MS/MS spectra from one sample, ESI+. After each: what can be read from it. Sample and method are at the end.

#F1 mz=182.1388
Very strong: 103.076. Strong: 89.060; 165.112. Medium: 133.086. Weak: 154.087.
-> Likely Triethylene glycol monomethyl ether, COCCOCCOCCO (C7H16O4, [M+NH4]+). Elutes at 134 s.
Assigned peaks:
- 165.112: C7H17O4+ (loss of NH3)
- 133.086: C6H13O3+ (loss of CH7NO)
- 103.076: C5H11O2+ from *CCOCCOC
- 89.060: C4H9O2+ (loss of C3H11NO2)
Structure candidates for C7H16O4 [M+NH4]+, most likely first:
- 80% Triethylene glycol monomethyl ether, COCCOCCOCCO
- 20% not listed

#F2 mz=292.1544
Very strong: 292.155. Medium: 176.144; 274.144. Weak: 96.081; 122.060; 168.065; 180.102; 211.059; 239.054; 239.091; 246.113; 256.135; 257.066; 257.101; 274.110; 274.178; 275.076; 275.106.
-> Likely formula C16H21NO4 ([M+H]+, ion C16H22NO4+). Elutes at 136 s.
Assigned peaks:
- 292.155: C16H22NO4+ precursor
- 274.144: C16H20NO3+ (loss of H2O)
- 246.113: C14H16NO3+ (loss of C2H6O)
- 180.102: C10H14NO2+
- 176.144: C12H18N+
- 168.065: C8H10NO3+
- 122.060: C7H8NO+
- 96.081: C6H10N+
Structure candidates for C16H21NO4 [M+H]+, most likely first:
- 10% O=C1CC2CC3C(=O)C4(O)N5CCCC13C4(C2)C(O)CC5
- 90% not listed

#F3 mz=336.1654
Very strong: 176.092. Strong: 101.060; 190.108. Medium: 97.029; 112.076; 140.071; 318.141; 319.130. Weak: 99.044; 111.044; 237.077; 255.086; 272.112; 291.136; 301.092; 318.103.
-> Tentative composition C14H26NO8+. Elutes at 137 s.
Assigned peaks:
- 255.086: C12H15O6+ (loss of C2H11NO2)
- 190.108: C8H16NO4+
- 176.092: C7H14NO4+
- 140.071: C7H10NO2+
- 112.076: C6H10NO+
- 111.044: C6H7O2+
- 101.060: C5H9O2+
- 99.044: C5H7O2+
- 97.029: C5H5O2+

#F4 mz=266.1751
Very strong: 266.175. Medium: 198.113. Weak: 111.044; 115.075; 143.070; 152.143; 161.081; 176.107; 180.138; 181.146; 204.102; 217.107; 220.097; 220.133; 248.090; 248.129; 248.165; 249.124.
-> Tentative composition C15H24NO3+. A better scan would help confirm this. Elutes at 140 s.
Assigned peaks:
- 266.175: C15H24NO3+ precursor
- 248.165: C15H22NO2+ (loss of H2O)
- 220.133: C13H18NO2+ (loss of C2H6O)
- 204.102: C12H14NO2+ (loss of C3H10O)
- 198.113: C10H16NO3+ (loss of C5H8)
- 180.138: C11H18NO+ (loss of C4H6O2)
- 176.107: C11H14NO+ (loss of C4H10O2)
- 152.143: C10H18N+
- 143.070: C7H11O3+
- 115.075: C6H11O2+
- 111.044: C6H7O2+

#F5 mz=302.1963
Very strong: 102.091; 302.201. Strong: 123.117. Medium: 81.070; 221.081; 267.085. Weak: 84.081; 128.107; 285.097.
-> Candidate ion formulas, none certain: C15H28NO5+ (50% of fragment height). If right, neutral C15H27NO5, [M+H]+. If C15H28NO5+: fragment formulas: 123.117 C9H15+, 102.091 C5H12NO+, 84.081 C5H10N+, 81.070 C6H9+. Elutes at 141 s.

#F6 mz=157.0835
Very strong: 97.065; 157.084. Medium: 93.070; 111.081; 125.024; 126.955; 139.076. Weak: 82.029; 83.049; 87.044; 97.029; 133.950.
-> Tentatively 2-(2-Ethoxyethoxy)ethanol, CCOCCOCCO (C6H14O3, [M+Na]+). Class: Organooxygen compounds. This ion alone may not settle the call. Elutes at 144 s.
Assigned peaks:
- 157.084: C6H14NaO3+ precursor
- 97.065: C6H9O+ (loss of H5NaO2)
- 87.044: C4H7O2+ (loss of C2H7NaO)

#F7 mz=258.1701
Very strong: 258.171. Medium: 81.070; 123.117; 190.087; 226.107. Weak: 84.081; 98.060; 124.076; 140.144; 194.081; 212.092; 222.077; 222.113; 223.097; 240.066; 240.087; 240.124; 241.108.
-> Likely formula C13H23NO4 ([M+H]+, ion C13H24NO4+). Elutes at 147 s.

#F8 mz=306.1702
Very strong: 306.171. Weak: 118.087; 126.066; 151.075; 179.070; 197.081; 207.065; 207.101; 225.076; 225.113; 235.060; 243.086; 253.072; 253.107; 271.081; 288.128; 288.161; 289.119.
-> Tentative composition C17H24NO4+. A better scan would help confirm this. Elutes at 150 s.

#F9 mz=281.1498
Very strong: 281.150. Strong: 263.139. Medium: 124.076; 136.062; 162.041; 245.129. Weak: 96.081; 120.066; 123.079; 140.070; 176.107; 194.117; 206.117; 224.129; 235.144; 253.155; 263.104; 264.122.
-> Tentative composition C14H21N2O4+. Elutes at 152 s.
Assigned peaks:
- 281.150: C14H21N2O4+ precursor
- 263.139: C14H19N2O3+ (loss of H2O)
- 253.155: C13H21N2O3+ (loss of CO)
- 245.129: C14H17N2O2+ (loss of 2 H2O)
- 235.144: C13H19N2O2+ (loss of CH2O2)
- 224.129: C12H18NO3+ (loss of C2H3NO)
- 206.117: C12H16NO2+ (loss of C2H5NO2)
- 194.117: C11H16NO2+ (loss of C3H5NO2)
- 176.107: C11H14NO+
- 140.070: C7H10NO2+
- 124.076: C7H10NO+
- 120.066: C4H10NO3+
- 96.081: C6H10N+

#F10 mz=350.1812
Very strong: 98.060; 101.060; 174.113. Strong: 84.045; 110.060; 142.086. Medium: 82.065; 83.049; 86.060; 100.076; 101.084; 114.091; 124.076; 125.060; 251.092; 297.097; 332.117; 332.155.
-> Tentative composition C15H28NO8+. This ion alone may not settle the call. Elutes at 154 s.
Assigned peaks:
- 251.092: C13H15O5+ (loss of C2H13NO3)
- 174.113: C8H16NO3+
- 142.086: C7H12NO2+
- 125.060: C7H9O2+
- 124.076: C7H10NO+
- 114.091: C6H12NO+
- 110.060: C6H8NO+
- 101.060: C5H9O2+
- 100.076: C5H10NO+
- 98.060: C5H8NO+
- 86.060: C4H8NO+
- 84.045: C4H6NO+
- 83.049: C5H7O+
- 82.065: C5H8N+

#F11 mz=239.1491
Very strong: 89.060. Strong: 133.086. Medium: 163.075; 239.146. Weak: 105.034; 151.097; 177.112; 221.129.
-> Likely pentaethylene glycol, OCCOCCOCCOCCOCCO (C10H22O6, [M+H]+). Elutes at 156 s.
Assigned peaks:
- 239.146: C10H23O6+ precursor
- 177.112: C8H17O4+ from *CCOCCOCCOCCO
- 133.086: C6H13O3+ from *CCOCCOCCO
- 105.034: C7H5O+
- 89.060: C4H9O2+ from *CCOCCO
Structure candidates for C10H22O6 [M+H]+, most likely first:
- 70% pentaethylene glycol, OCCOCCOCCOCCOCCO
- 30% not listed

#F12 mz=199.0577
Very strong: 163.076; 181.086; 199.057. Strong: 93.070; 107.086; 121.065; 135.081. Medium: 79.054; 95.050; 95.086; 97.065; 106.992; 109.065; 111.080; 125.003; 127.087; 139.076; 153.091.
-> The ion is C7H12NaO5+. This ion alone may not settle the call. Elutes at 159 s.

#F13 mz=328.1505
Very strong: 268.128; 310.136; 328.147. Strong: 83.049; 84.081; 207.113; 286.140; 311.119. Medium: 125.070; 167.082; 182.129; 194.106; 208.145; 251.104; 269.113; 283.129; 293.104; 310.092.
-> Losses from the precursor: C2H2O to 286.140, CH3NO to 283.129, C8H13NO5 to 125.070. Fragments with one fitting formula: 167.082 C8H11N2O2+, 84.081 C5H10N+, 83.049 C5H7O+. Elutes at 161 s.

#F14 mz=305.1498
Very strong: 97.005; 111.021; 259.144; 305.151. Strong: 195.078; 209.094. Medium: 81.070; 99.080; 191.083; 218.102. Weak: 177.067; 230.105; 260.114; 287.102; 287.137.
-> Tentative composition C16H21N2O4+. A better scan would help confirm this. Elutes at 162 s.

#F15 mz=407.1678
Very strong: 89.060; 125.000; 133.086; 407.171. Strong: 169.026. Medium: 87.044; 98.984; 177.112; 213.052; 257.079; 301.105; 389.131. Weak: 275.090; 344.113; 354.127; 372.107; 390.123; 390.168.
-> Fragments with one fitting formula: 133.086 C6H13O3+, 89.060 C4H9O2+, 87.044 C4H7O2+. Candidate ion formulas, none certain: C14H32O11P+ (76% of fragment height); C19H28NaO8+ (79% of fragment height). Elutes at 163 s.

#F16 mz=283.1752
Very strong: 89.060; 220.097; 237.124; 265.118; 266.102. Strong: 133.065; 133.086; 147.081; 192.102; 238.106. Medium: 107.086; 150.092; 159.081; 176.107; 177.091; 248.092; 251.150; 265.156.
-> Losses from the precursor: CH4O to 251.150. Fragments with one fitting formula: 150.092 C9H12NO+, 133.086 C6H13O3+, 89.060 C4H9O2+. Elutes at 164 s.

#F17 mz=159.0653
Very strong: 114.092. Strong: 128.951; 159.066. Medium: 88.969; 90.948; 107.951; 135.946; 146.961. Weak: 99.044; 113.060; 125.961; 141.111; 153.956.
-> The ion is C7H11O4+. A better scan would help confirm this. Much of the strong signal is not assigned to this ion. Elutes at 165 s.

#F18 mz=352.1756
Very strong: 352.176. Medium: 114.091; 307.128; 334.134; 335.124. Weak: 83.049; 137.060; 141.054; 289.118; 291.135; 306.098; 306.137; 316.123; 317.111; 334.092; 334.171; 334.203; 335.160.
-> Tentative composition C18H26NO6+. Elutes at 165 s.

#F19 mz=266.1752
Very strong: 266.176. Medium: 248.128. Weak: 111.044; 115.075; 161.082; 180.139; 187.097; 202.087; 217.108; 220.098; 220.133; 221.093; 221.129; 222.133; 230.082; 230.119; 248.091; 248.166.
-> Tentative composition C15H24NO3+. A better scan would help confirm this. Elutes at 165 s.

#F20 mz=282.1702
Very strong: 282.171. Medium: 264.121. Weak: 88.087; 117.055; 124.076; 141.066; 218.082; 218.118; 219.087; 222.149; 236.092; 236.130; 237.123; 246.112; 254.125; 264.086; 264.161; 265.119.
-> Tentative composition C15H24NO4+. A better scan would help confirm this. Elutes at 166 s.

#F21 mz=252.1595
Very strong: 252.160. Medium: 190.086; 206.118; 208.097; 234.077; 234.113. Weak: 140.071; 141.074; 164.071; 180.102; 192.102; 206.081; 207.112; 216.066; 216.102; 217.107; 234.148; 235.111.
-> Tentative composition C14H22NO3+. Elutes at 170 s.

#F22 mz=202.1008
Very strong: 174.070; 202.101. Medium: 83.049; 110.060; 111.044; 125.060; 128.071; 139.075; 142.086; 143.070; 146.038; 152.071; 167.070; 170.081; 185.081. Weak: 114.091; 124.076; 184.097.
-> Likely formula C8H15N3OS ([M+H]+, ion C8H16N3OS+). A better scan would help confirm this. Elutes at 172 s.
Assigned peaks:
- 202.101: C8H16N3OS+ precursor
- 174.070: C6H12N3OS+ (loss of C2H4)
- 146.038: C4H8N3OS+ (loss of C4H8)
- 124.076: C7H10NO+ (loss of CH6N2S)
- 110.060: C6H8NO+ (loss of C2H8N2S)
- 83.049: C5H7O+

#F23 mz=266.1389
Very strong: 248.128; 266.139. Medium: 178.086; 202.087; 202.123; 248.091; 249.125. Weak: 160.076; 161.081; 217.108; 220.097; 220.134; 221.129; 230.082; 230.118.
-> Likely calcium adduct ion: CaC11H25NO2Na+. Elutes at 173 s.

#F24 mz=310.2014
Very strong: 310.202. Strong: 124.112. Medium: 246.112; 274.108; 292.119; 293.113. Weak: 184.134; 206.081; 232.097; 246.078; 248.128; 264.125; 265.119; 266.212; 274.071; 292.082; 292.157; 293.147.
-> Tentative composition C17H28NO4+. A better scan would help confirm this. Elutes at 174 s.

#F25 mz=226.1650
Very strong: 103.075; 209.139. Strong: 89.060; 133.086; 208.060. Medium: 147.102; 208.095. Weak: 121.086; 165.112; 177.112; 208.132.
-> Likely COCCOCCOCCOCCO (C9H20O5, [M+NH4]+). Class: Organooxygen compounds. Elutes at 175 s.
Assigned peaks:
- 209.139: C9H21O5+ (loss of NH3)
- 177.112: C8H17O4+ (loss of CH7NO)
- 147.102: C7H15O3+ from *CCOCCOCCOC
- 133.086: C6H13O3+ (loss of C3H11NO2)
- 103.075: C5H11O2+ from *CCOCCOC
- 89.060: C4H9O2+
Structure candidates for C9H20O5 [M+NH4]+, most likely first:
- 71% COCCOCCOCCOCCO
- 29% not listed

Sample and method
Source given for the study: environmental samples
Instrument: Q Exactive
Material: reef water dissolved organic matter
Setting: coral reef
Data set: Moorea2021 Diel PearlJam Recharge
Tags: Coral reefs, DOM
